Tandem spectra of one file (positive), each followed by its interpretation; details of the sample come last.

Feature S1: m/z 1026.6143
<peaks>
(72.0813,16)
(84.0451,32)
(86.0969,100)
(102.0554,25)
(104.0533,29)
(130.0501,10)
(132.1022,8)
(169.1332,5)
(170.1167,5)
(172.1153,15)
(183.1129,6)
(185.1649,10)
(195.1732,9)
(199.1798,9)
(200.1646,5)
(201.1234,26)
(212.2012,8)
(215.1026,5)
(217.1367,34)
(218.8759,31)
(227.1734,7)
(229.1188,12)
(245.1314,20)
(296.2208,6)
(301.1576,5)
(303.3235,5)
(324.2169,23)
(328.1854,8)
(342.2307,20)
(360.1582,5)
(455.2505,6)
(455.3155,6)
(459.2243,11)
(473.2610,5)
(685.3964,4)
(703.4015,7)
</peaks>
C50H88N7O13S+; most likely C50H87N7O13S as [M+H]+. No structure assigned. Confidence 0.82. Elutes at 6.0 min.
Annotated peaks: 328.1854 C19H26N3S+; 303.3235 C15H39N6+; 296.2208 C13H26N7O+; 245.1314 C11H21N2O2S+; 229.1188 C10H17N2O4+; 217.1367 C10H21N2OS+; 215.1026 C9H15N2O4+; 212.2012 C13H26NO+; 201.1234 C9H17N2O3+; 200.1646 C11H22NO2+; 185.1649 C10H21N2O+; 183.1129 C9H15N2O2+; 172.1153 C9H18NS+; 169.1332 C9H17N2O+; 132.1022 C6H14NO2+; 130.0501 C5H8NO3+; 104.0533 C4H10NS+; 102.0554 C4H8NO2+; 86.0969 C5H12N+; 84.0451 C4H6NO+; 72.0813 C4H10N+

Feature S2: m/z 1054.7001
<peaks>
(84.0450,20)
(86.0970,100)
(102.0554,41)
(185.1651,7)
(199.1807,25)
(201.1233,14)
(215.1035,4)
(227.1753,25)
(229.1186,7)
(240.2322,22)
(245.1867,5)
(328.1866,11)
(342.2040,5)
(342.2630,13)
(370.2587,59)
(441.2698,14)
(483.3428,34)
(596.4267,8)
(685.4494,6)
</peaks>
Tentatively CCC(C)CCCCCCCCC(O)CC(=O)NC(CCC(=O)O)C(=O)NC(CC(C)C)C(=O)NC(CC(C)C)C(=O)NC(C(=O)NC(CC(=O)O)C(=O)NC(CC(C)C)C(=O)NC(CC(C)C)C(=O)O)C(C)C or a related isomer (C53H95N7O14, [M+H]+). Confidence 0.52. Elutes at 6.0 min.
Annotated peaks: 596.4267 C32H58N3O7+; 483.3428 C26H47N2O6+; 370.2587 C20H36NO5+; 328.1866 C15H26N3O5+; 245.1867 C12H25N2O3+; 240.2322 C15H30NO+; 229.1186 C10H17N2O4+; 227.1753 C12H23N2O2+; 201.1233 C9H17N2O3+; 199.1807 C11H23N2O+; 185.1651 C10H21N2O+; 102.0554 C4H8NO2+; 86.0970 C5H12N+; 84.0450 C4H6NO+
Possible structures for C53H95N7O14 [M+H]+ (probability): CCC(C)CCCCCCCCC(O)CC(=O)NC(CCC(=O)O)C(=O)NC(CC(C)C)C(=O)NC(CC(C)C)C(=O)NC(C(=O)NC(CC(=O)O)C(=O)NC(CC(C)C)C(=O)NC(CC(C)C)C(=O)O)C(C)C, p=19%; CC(C)CCCCCCCCCC(O)CC(=O)NC(CCC(=O)O)C(=O)NC(CC(C)C)C(=O)NC(CC(C)C)C(=O)NC(C(=O)NC(CC(=O)O)C(=O)NC(CC(C)C)C(=O)NC(CC(C)C)C(=O)O)C(C)C, p=12%; Gageostatin B, CCC(C)CC(C)CCCCCC(O)CC(=O)NC(CCC(=O)O)C(=O)NC(CC(C)C)C(=O)NC(CC(C)C)C(=O)NC(C(=O)NC(CC(=O)O)C(=O)NC(CC(C)C)C(=O)NC(CC(C)C)C(=O)O)C(C)C, p=5%; none of these, p=64%

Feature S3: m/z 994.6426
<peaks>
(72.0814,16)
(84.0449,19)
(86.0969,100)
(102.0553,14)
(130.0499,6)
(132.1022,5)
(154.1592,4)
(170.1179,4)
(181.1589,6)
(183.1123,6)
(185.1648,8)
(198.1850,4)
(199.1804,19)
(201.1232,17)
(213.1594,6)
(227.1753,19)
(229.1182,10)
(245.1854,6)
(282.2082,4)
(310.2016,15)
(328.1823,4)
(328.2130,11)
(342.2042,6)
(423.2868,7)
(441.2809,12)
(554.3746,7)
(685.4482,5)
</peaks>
C50H88N7O13+; most likely C50H87N7O13 as [M+H]+. No structure assigned. Likely class: Peptidomimetics. Confidence 0.96. Elutes at 6.1 min.
Annotated peaks: 554.3746 C24H52N5O9+; 310.2016 C17H28NO4+; 229.1182 C10H17N2O4+; 227.1753 C12H23N2O2+; 213.1594 C11H21N2O2+; 201.1232 C9H17N2O3+; 199.1804 C11H23N2O+; 198.1850 C12H24NO+; 185.1648 C10H21N2O+; 183.1123 C9H15N2O2+; 181.1589 C12H21O+; 170.1179 C9H16NO2+; 154.1592 C10H20N+; 132.1022 C6H14NO2+; 130.0499 C5H8NO3+; 102.0553 C4H8NO2+; 86.0969 C5H12N+; 84.0449 C4H6NO+; 72.0814 C4H10N+
Possible structures for C50H87N7O13 [M+H]+ (probability): CCCCCCCCCC1CC(=O)NC(CCC(=O)O)C(=O)NC(CC(C)C)C(=O)NC(CC(C)C)C(=O)NC(C(C)C)C(=O)NC(CC(=O)O)C(=O)NC(CC(C)C)C(=O)NC(CC(C)C)C(=O)O1, p=23%; Lipopeptide NO, CC(C)CCCCCCC1CC(=O)NC(CCC(=O)O)C(=O)NC(CC(C)C)C(=O)NC(CC(C)C)C(=O)NC(C(C)C)C(=O)NC(CC(=O)O)C(=O)NC(CC(C)C)C(=O)NC(CC(C)C)C(=O)O1, p=20%; none of these, p=57%

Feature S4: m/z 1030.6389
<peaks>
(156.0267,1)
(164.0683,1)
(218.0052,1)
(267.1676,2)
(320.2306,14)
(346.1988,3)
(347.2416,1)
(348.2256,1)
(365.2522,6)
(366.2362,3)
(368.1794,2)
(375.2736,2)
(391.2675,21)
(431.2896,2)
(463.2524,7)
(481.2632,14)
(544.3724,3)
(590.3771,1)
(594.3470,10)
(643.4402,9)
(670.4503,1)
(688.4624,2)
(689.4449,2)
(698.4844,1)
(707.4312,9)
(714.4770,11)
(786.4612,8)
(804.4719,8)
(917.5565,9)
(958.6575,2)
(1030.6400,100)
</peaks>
C51H89N7NaO13+; most likely C51H89N7O13 as [M+Na]+. No structure assigned. Confidence 0.99. Elutes at 6.1 min.
Annotated peaks: 1030.6400 precursor; 917.5565 C45H78N6NaO12+
Possible structures for C51H89N7O13 [M+Na]+ (probability): Surfactin A, CC(C)CCCCCCCC1CC(=O)NC(CCC(=O)O)C(=O)NC(CC(C)C)C(=O)NC(CC(C)C)C(=O)NC(C(C)C)C(=O)NC(CC(=O)O)C(=O)NC(CC(C)C)C(=O)NC(CC(C)C)C(=O)O1, p=17%; CCC(C)C1NC(=O)C(CC(C)C)NC(=O)C(CC(=O)O)NC(=O)C(C(C)C)NC(=O)C(CC(C)C)NC(=O)C(CC(C)C)NC(=O)C(CCC(=O)O)NC(=O)CC(CCCCCCCC(C)C)OC1=O, p=8%; CCC(C)CCCCCCC1CC(=O)NC(CCC(=O)O)C(=O)NC(CC(C)C)C(=O)NC(CC(C)C)C(=O)NC(C(C)C)C(=O)NC(CC(=O)O)C(=O)NC(CC(C)C)C(=O)NC(CC(C)C)C(=O)O1, p=8%; CCC(C)CCCCCCC1CC(=O)NC(CCC(=O)O)C(=O)NC(CC(C)C)C(=O)NC(CC(C)C)C(=O)NC(C(C)C)C(=O)NC(CC(=O)O)C(=O)NC(CC(C)C)C(=O)NC(C(C)CC)C(=O)O1, p=6%; Gageostatin C, CCC(C)CC(C)CCCC=CC(=O)NC(CCC(=O)O)C(=O)NC(CC(C)C)C(=O)NC(CC(C)C)C(=O)NC(C(=O)NC(CC(=O)O)C(=O)NC(CC(C)C)C(=O)NC(CC(C)C)C(=O)O)C(C)C, p=3%; none of these, p=58%

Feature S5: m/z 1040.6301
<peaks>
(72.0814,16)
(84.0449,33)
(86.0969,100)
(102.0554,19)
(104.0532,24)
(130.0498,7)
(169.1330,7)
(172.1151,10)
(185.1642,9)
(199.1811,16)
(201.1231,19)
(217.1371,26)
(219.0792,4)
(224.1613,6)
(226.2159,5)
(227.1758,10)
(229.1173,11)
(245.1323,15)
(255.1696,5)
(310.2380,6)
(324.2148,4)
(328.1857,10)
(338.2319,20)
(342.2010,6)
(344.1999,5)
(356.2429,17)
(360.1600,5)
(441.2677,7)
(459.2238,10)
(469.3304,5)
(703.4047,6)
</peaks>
Fragments with one fitting formula: 130.0498 C5H8NO3+, 102.0554 C4H8NO2+, 86.0969 C5H12N+, 84.0449 C4H6NO+, 72.0814 C4H10N+. Often a marker: 86.0969 (leucine or isoleucine immonium), 84.0449 (glutamate or glutamine fragment); isomers are possible. No confident formula. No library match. Elutes at 6.1 min.

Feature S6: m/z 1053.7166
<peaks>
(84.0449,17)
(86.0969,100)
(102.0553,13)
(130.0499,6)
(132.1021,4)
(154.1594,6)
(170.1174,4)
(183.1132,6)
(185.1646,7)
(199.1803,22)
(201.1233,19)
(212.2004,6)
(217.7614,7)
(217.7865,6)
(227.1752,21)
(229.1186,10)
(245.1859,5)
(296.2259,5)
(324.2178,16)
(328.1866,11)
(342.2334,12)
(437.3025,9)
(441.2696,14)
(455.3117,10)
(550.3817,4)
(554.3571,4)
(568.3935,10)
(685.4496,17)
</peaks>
Tentatively CCCCCCCCCCCCC1CC(=O)NC(CCC(=O)O)C(=O)NC(CC(C)C)C(=O)NC(CC(C)C)C(=O)NC(C(C)C)C(=O)NC(CC(=O)O)C(=O)NC(CC(C)C)C(=O)NC(CC(C)C)C(=O)O1 or a related isomer (C53H93N7O13, [M+NH4]+). Likely class: Peptidomimetics. Confidence 0.52. Elutes at 6.1 min.
Annotated peaks: 455.3117 C24H43N2O6+; 441.2696 C20H41O10+; 328.1866 C15H26N3O5+; 245.1859 C12H25N2O3+; 229.1186 C10H17N2O4+; 227.1752 C12H23N2O2+; 212.2004 C13H26NO+; 201.1233 C9H17N2O3+; 199.1803 C11H23N2O+; 185.1646 C10H21N2O+; 183.1132 C9H15N2O2+; 170.1174 C9H16NO2+; 154.1594 C10H20N+; 132.1021 C6H14NO2+; 130.0499 C5H8NO3+; 102.0553 C4H8NO2+; 86.0969 C5H12N+; 84.0449 C4H6NO+

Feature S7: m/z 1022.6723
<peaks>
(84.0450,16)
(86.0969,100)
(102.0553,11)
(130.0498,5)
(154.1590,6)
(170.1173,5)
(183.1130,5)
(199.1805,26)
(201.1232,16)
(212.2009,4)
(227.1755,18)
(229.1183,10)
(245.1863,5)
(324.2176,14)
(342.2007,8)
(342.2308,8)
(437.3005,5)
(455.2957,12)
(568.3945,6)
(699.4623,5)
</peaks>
C52H92N7O13+; most likely C52H91N7O13 as [M+H]+. No structure assigned. Likely class: Peptidomimetics. This scan alone may not settle the call. Confidence 0.87. Elutes at 6.1 min.
Annotated peaks: 699.4623 C33H67N2O13+; 245.1863 C12H25N2O3+; 229.1183 C10H17N2O4+; 227.1755 C12H23N2O2+; 212.2009 C13H26NO+; 201.1232 C9H17N2O3+; 199.1805 C11H23N2O+; 183.1130 C9H15N2O2+; 170.1173 C9H16NO2+; 154.1590 C10H20N+; 130.0498 C5H8NO3+; 102.0553 C4H8NO2+; 86.0969 C5H12N+; 84.0450 C4H6NO+
Possible structures for C52H91N7O13 [M+H]+ (probability): Surfactin B, CC(C)CCCCCCCCC1CC(=O)NC(CCC(=O)O)C(=O)NC(CC(C)C)C(=O)NC(CC(C)C)C(=O)NC(C(C)C)C(=O)NC(CC(=O)O)C(=O)NC(CC(C)C)C(=O)NC(CC(C)C)C(=O)O1, p=28%; CCC(C)CCCCCCCC1CC(=O)NC(CCC(=O)O)C(=O)NC(CC(C)C)C(=O)NC(CC(C)C)C(=O)NC(C(C)C)C(=O)NC(CC(=O)O)C(=O)NC(CC(C)C)C(=O)NC(CC(C)C)C(=O)O1, p=10%; CCC(C)C1NC(=O)C(CC(C)C)NC(=O)C(CC(=O)O)NC(=O)C(C(C)C)NC(=O)C(CC(C)C)NC(=O)C(CC(C)C)NC(=O)C(CCC(=O)O)NC(=O)CC(CCCCCCCCC(C)C)OC1=O, p=9%; Surfactin, CCCCCCCCCCCC1CC(=O)NC(CCC(=O)O)C(=O)NC(CC(C)C)C(=O)NC(CC(C)C)C(=O)NC(C(C)C)C(=O)NC(CC(=O)O)C(=O)NC(CC(C)C)C(=O)NC(CC(C)C)C(=O)O1, p=8%; none of these, p=45%

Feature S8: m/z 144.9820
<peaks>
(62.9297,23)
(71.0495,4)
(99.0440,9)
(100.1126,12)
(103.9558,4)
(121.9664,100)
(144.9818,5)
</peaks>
Reads as inorganic or metal-containing ion. Confidence 0.80. Elutes at 6.2 min.

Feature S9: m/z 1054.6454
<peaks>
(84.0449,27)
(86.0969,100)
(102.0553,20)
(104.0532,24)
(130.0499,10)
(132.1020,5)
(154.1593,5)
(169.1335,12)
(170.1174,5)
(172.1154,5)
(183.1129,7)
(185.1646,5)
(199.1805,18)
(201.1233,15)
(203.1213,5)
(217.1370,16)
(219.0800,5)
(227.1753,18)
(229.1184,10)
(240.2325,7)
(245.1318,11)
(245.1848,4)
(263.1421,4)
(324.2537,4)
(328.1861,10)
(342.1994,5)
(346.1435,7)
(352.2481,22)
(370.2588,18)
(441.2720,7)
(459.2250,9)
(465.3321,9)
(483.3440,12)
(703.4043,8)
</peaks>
Fragments with one fitting formula: 130.0499 C5H8NO3+, 102.0553 C4H8NO2+, 86.0969 C5H12N+, 84.0449 C4H6NO+. Often a marker: 86.0969 (leucine or isoleucine immonium), 84.0449 (glutamate or glutamine fragment); isomers are possible. No confident formula. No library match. Elutes at 6.2 min.

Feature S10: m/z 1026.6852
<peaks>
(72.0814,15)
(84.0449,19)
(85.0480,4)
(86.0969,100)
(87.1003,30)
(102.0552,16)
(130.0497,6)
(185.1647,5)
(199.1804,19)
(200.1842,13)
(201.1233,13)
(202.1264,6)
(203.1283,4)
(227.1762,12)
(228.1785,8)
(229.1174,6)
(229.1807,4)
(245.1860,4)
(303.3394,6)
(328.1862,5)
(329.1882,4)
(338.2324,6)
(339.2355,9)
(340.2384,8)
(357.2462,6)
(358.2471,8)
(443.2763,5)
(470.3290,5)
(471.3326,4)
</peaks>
Fragments with one fitting formula: 130.0497 C5H8NO3+, 102.0552 C4H8NO2+, 86.0969 C5H12N+, 84.0449 C4H6NO+, 72.0814 C4H10N+. Often a marker: 86.0969 (leucine or isoleucine immonium), 84.0449 (glutamate or glutamine fragment); isomers are possible. No confident formula. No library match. Elutes at 6.2 min.

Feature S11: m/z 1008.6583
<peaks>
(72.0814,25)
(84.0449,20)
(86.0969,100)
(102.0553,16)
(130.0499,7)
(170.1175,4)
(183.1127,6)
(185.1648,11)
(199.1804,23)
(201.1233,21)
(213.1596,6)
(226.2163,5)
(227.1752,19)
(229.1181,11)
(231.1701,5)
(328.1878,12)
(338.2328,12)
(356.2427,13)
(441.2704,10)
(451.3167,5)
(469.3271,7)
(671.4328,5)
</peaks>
C51H90N7O13+; most likely C51H89N7O13 as [M+H]+. No structure assigned. Likely class: Peptidomimetics. Confidence 0.99. Elutes at 6.2 min.
Annotated peaks: 469.3271 C25H45N2O6+; 451.3167 C25H43N2O5+; 338.2328 C19H32NO4+; 231.1701 C11H23N2O3+; 229.1181 C10H17N2O4+; 227.1752 C12H23N2O2+; 226.2163 C14H28NO+; 213.1596 C11H21N2O2+; 201.1233 C9H17N2O3+; 199.1804 C11H23N2O+; 185.1648 C10H21N2O+; 183.1127 C9H15N2O2+; 170.1175 C9H16NO2+; 130.0499 C5H8NO3+; 102.0553 C4H8NO2+; 86.0969 C5H12N+; 84.0449 C4H6NO+; 72.0814 C4H10N+
Possible structures for C51H89N7O13 [M+H]+ (probability): CC(C)CCCCCCCCC1CC(=O)NC(CCC(=O)O)C(=O)NC(CC(C)C)C(=O)NC(CC(C)C)C(=O)NC(C(C)C)C(=O)NC(CC(=O)O)C(=O)NC(CC(C)C)C(=O)NC(C(C)C)C(=O)O1, p=27%; CCCCCCCCCCCC1CC(=O)NC(CCC(=O)O)C(=O)NC(CC(C)C)C(=O)NC(CC(C)C)C(=O)NC(C(C)C)C(=O)NC(CC(=O)O)C(=O)NC(CC(C)C)C(=O)NC(C(C)C)C(=O)O1 (in silico), p=5%; CCC(C)CCCCCCCC1CC(=O)NC(CCC(=O)O)C(=O)NC(CC(C)C)C(=O)NC(CC(C)C)C(=O)NC(C(C)C)C(=O)NC(CC(=O)O)C(=O)NC(CC(C)C)C(=O)NC(C(C)C)C(=O)O1, p=4%; none of these, p=64%

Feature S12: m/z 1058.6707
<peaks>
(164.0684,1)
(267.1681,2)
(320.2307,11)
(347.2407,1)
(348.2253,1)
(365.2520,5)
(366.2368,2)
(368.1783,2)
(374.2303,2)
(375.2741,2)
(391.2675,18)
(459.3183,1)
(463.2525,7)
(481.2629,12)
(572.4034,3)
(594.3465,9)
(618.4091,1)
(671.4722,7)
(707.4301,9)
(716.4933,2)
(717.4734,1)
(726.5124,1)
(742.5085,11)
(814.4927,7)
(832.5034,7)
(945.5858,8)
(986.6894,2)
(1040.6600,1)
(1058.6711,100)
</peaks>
C53H93N7NaO13+; most likely C53H93N7O13 as [M+Na]+. No structure assigned. Likely class: Peptidomimetics. Confidence 0.99. Elutes at 6.2 min.
Annotated peaks: 1058.6711 precursor; 1040.6600 C53H91N7NaO12+; 368.1783 C12H26N5O8+; 347.2407 C14H31N6O4+; 267.1681 C12H24N2NaO3+
Possible structures for C53H93N7O13 [M+Na]+ (probability): Surfactin C, CC(C)CCCCCCCCCC1CC(O)=NC(CCC(=O)O)C(O)=NC(CC(C)C)C(O)=NC(CC(C)C)C(O)=NC(C(C)C)C(O)=NC(CC(=O)O)C(O)=NC(CC(C)C)C(O)=NC(CC(C)C)C(=O)O1, p=30%; CC(C)CCCCCCCCCCC1OC(=O)C(CC(C)C)NC(=O)C(CC(C)C)NC(=O)C(CC(=O)O)NC(=O)C(C(C)C)NC(=O)C(CC(C)C)NC(=O)C(CC(C)C)NC(=O)C(CCC(=O)O)NC1=O, p=10%; CCCCCCCCCCCCC1CC(=O)NC(CCC(=O)O)C(=O)NC(CC(C)C)C(=O)NC(CC(C)C)C(=O)NC(C(C)C)C(=O)NC(CC(=O)O)C(=O)NC(CC(C)C)C(=O)NC(CC(C)C)C(=O)O1, p=10%; CCC(C)CCCCCCCCC1CC(O)=NC(CCC(=O)O)C(O)=NC(CC(C)C)C(O)=NC(CC(C)C)C(O)=NC(C(C)C)C(O)=NC(CC(=O)O)C(O)=NC(CC(C)C)C(O)=NC(CC(C)C)C(=O)O1, p=6%; CCC(C)CCCCCCCCC1CC(=O)NC(CCC(=O)O)C(=O)NC(CC(C)C)C(=O)NC(CC(C)C)C(=O)NC(C(C)C)C(=O)NC(CC(=O)O)C(=O)NC(CC(C)C)C(=O)NC(C(C)CC)C(=O)O1, p=6%; none of these, p=38%

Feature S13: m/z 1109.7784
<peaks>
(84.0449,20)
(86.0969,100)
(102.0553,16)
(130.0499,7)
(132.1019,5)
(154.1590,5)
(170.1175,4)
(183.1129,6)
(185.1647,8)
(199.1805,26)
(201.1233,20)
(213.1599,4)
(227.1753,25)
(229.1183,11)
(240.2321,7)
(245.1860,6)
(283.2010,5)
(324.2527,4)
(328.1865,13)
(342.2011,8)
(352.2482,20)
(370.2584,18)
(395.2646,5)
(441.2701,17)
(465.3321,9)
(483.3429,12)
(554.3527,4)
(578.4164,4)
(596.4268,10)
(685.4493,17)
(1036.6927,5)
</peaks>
C57H105N8O13+; most likely C57H101N7O13 as [M+NH4]+. No structure assigned. Confidence 0.89. Elutes at 6.2 min.
Annotated peaks: 1036.6927 C53H94N7O13+; 370.2584 C20H36NO5+; 352.2482 C20H34NO4+; 328.1865 C15H26N3O5+; 245.1860 C12H25N2O3+; 240.2321 C15H30NO+; 229.1183 C10H17N2O4+; 227.1753 C12H23N2O2+; 213.1599 C11H21N2O2+; 201.1233 C9H17N2O3+; 199.1805 C11H23N2O+; 185.1647 C10H21N2O+; 183.1129 C9H15N2O2+; 170.1175 C9H16NO2+; 154.1590 C10H20N+; 132.1019 C6H14NO2+; 130.0499 C5H8NO3+; 102.0553 C4H8NO2+; 86.0969 C5H12N+; 84.0449 C4H6NO+

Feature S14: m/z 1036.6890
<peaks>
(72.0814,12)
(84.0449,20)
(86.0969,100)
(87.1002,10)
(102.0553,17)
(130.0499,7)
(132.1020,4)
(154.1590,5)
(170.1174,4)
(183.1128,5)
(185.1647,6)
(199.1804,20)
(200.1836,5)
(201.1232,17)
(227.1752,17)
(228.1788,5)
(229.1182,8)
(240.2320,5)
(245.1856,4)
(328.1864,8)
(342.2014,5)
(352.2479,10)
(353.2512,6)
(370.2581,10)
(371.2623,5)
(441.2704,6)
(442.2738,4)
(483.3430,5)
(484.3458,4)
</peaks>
C53H94N7O13+; most likely C53H93N7O13 as [M+H]+. No structure assigned. Confidence 0.98. Elutes at 6.3 min.
Annotated peaks: 483.3430 C26H47N2O6+; 371.2623 C13H35N6O6+; 353.2512 C13H33N6O5+; 352.2479 C20H34NO4+; 328.1864 C15H26N3O5+; 245.1856 C12H25N2O3+; 240.2320 C15H30NO+; 229.1182 C10H17N2O4+; 227.1752 C12H23N2O2+; 201.1232 C9H17N2O3+; 199.1804 C11H23N2O+; 185.1647 C10H21N2O+; 183.1128 C9H15N2O2+; 170.1174 C9H16NO2+; 154.1590 C10H20N+; 132.1020 C6H14NO2+; 130.0499 C5H8NO3+; 102.0553 C4H8NO2+; 86.0969 C5H12N+; 84.0449 C4H6NO+; 72.0814 C4H10N+
Possible structures for C53H93N7O13 [M+H]+ (probability): Surfactin C, CC(C)CCCCCCCCCC1CC(O)=NC(CCC(=O)O)C(O)=NC(CC(C)C)C(O)=NC(CC(C)C)C(O)=NC(C(C)C)C(O)=NC(CC(=O)O)C(O)=NC(CC(C)C)C(O)=NC(CC(C)C)C(=O)O1, p=30%; CCCCCCCCCCCCC1CC(=O)NC(CCC(=O)O)C(=O)NC(CC(C)C)C(=O)NC(CC(C)C)C(=O)NC(C(C)C)C(=O)NC(CC(=O)O)C(=O)NC(CC(C)C)C(=O)NC(CC(C)C)C(=O)O1, p=15%; CC(C)CCCCCCCCCCC1OC(=O)C(CC(C)C)NC(=O)C(CC(C)C)NC(=O)C(CC(=O)O)NC(=O)C(C(C)C)NC(=O)C(CC(C)C)NC(=O)C(CC(C)C)NC(=O)C(CCC(=O)O)NC1=O, p=7%; CCC(C)CCCCCCCCC1CC(O)=NC(CCC(=O)O)C(O)=NC(CC(C)C)C(O)=NC(CC(C)C)C(O)=NC(C(C)C)C(O)=NC(CC(=O)O)C(O)=NC(CC(C)C)C(O)=NC(CC(C)C)C(=O)O1, p=6%; CCC(C)CCCCCCCCC1CC(=O)NC(CCC(=O)O)C(=O)NC(CC(C)C)C(=O)NC(CC(C)C)C(=O)NC(C(C)C)C(=O)NC(CC(=O)O)C(=O)NC(CC(C)C)C(=O)NC(C(C)CC)C(=O)O1, p=5%; none of these, p=37%

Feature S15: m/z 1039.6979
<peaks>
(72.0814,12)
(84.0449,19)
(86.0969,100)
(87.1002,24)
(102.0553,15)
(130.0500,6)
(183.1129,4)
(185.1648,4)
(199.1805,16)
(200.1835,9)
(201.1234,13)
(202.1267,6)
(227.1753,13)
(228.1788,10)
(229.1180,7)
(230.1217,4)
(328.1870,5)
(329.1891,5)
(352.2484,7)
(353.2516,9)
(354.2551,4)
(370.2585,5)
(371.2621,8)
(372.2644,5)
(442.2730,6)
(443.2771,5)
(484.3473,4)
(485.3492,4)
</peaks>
Surfactin B, CC(C)CCCCCCCCC1CC(=O)NC(CCC(=O)O)C(=O)NC(CC(C)C)C(=O)NC(CC(C)C)C(=O)NC(C(C)C)C(=O)NC(CC(=O)O)C(=O)NC(CC(C)C)C(=O)NC(CC(C)C)C(=O)O1 or a close isomer (C52H91N7O13, [M+NH4]+). This scan alone may not settle the call. Confidence 0.92. Elutes at 6.3 min.
Annotated peaks: 372.2644 C22H34N3O2+; 371.2621 C13H35N6O6+; 370.2585 C20H36NO5+; 354.2551 C22H32N3O+; 353.2516 C13H33N6O5+; 352.2484 C20H34NO4+; 329.1891 C8H25N8O6+; 328.1870 C15H26N3O5+; 229.1180 C10H17N2O4+; 227.1753 C12H23N2O2+; 201.1234 C9H17N2O3+; 199.1805 C11H23N2O+; 185.1648 C10H21N2O+; 183.1129 C9H15N2O2+; 130.0500 C5H8NO3+; 102.0553 C4H8NO2+; 86.0969 C5H12N+; 84.0449 C4H6NO+; 72.0814 C4H10N+
Possible structures for C52H91N7O13 [M+NH4]+ (probability): Surfactin B, CC(C)CCCCCCCCC1CC(=O)NC(CCC(=O)O)C(=O)NC(CC(C)C)C(=O)NC(CC(C)C)C(=O)NC(C(C)C)C(=O)NC(CC(=O)O)C(=O)NC(CC(C)C)C(=O)NC(CC(C)C)C(=O)O1, p=16%; Surfactin, CCCCCCCCCCCC1CC(=O)NC(CCC(=O)O)C(=O)NC(CC(C)C)C(=O)NC(CC(C)C)C(=O)NC(C(C)C)C(=O)NC(CC(=O)O)C(=O)NC(CC(C)C)C(=O)NC(CC(C)C)C(=O)O1, p=8%; CCC(C)C1NC(=O)C(CC(C)C)NC(=O)C(CC(=O)O)NC(=O)C(C(C)C)NC(=O)C(CC(C)C)NC(=O)C(CC(C)C)NC(=O)C(CCC(=O)O)NC(=O)CC(CCCCCCCCC(C)C)OC1=O, p=6%; CCC(C)CCCCCCCC1CC(=O)NC(CCC(=O)O)C(=O)NC(CC(C)C)C(=O)NC(CC(C)C)C(=O)NC(C(C)C)C(=O)NC(CC(=O)O)C(=O)NC(CC(C)C)C(=O)NC(CC(C)C)C(=O)O1, p=3%; none of these, p=67%

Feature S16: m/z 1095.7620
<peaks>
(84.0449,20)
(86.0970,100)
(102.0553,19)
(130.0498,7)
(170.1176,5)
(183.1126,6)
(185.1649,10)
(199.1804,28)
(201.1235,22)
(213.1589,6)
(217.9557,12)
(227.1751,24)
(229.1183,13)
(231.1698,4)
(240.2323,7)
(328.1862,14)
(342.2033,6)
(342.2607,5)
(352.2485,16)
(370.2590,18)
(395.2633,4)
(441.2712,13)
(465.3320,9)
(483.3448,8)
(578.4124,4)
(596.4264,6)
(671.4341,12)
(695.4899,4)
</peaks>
Tentative composition C56H103N8O13+. Confidence 0.53. Elutes at 6.3 min.
Annotated peaks: 370.2590 C20H36NO5+; 352.2485 C20H34NO4+; 342.2607 C15H32N7O2+; 240.2323 C15H30NO+; 229.1183 C10H17N2O4+; 227.1751 C12H23N2O2+; 201.1235 C9H17N2O3+; 199.1804 C11H23N2O+; 185.1649 C10H21N2O+; 183.1126 C9H15N2O2+; 170.1176 C9H16NO2+; 130.0498 C5H8NO3+; 102.0553 C4H8NO2+; 86.0970 C5H12N+; 84.0449 C4H6NO+

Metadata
Organisms in the study include: Botrytis cinerea, Bacillus subtilis
MS platform: Q Exactive HF
Study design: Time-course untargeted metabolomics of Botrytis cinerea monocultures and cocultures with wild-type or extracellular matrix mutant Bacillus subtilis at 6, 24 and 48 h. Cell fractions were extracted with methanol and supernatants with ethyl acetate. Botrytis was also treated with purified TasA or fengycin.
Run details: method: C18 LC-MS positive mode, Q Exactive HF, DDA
Project: Botrytis-Bacillus - Interaction
